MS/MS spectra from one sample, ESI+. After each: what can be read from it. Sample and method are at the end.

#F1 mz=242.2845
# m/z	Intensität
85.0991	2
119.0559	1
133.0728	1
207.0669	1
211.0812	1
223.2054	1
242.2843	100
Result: Composition C16H36N+; not identified further. tR 7.0 min.

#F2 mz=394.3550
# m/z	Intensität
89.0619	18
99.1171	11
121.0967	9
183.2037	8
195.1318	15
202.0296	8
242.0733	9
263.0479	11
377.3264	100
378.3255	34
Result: Losses from the precursor: NH3 to 377.3264. Ion formula probably C21H48NO5+. A better scan would help confirm this. tR 7.1 min.
Chance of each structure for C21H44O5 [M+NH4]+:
2-[2-[2-(2-tridecoxyethoxy)ethoxy]ethoxy]ethanol, CCCCCCCCCCCCCOCCOCCOCCOCCO: 0.15
2-[2-[2-[2-(11-methyldodecoxy)ethoxy]ethoxy]ethoxy]ethanol, CC(C)CCCCCCCCCCOCCOCCOCCOCCO: 0.07
none of these: 0.78

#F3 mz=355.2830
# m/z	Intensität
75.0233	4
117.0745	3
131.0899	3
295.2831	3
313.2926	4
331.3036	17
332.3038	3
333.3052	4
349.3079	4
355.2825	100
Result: No confident formula. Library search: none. tR 7.1 min.

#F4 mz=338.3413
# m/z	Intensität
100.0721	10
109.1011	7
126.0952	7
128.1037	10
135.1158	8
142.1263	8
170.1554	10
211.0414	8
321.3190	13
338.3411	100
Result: Composition C22H44NO+; not identified further. tR 7.2 min.

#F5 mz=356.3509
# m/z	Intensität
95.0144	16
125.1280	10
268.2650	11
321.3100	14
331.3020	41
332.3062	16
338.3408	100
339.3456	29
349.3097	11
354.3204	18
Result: Losses from the precursor: H2O to 338.3408. Composition C22H46NO2+; not identified further. Much of the strong signal is not assigned to this ion. tR 7.2 min.

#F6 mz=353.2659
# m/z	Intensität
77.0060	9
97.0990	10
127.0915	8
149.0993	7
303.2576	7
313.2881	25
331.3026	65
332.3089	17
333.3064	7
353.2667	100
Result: Composition C19H38NaO4+; not identified further. Another ion of the same compound would help confirm this. Much of the strong signal is not assigned to this ion. tR 7.2 min.

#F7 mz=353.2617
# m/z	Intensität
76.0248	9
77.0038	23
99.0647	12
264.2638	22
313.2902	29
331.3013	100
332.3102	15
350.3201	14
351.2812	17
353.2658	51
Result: No confident formula. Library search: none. tR 7.3 min.

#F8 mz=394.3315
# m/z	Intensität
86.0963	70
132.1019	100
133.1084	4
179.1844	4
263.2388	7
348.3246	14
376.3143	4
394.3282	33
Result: Losses from the precursor: CH2O2 to 348.3246. Likely formula C24H43NO3 ([M+H]+, ion C24H44NO3+). Likely class: Carboxylic acids and derivatives. A better scan would help confirm this. tR 7.3 min.

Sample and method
Species: Homo sapiens
Instrument: maXis
Study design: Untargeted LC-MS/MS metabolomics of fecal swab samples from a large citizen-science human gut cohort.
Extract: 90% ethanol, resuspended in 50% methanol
Clinical group: healthy
Material: feces
Data set: AmericanGut3K dataset
MassIVE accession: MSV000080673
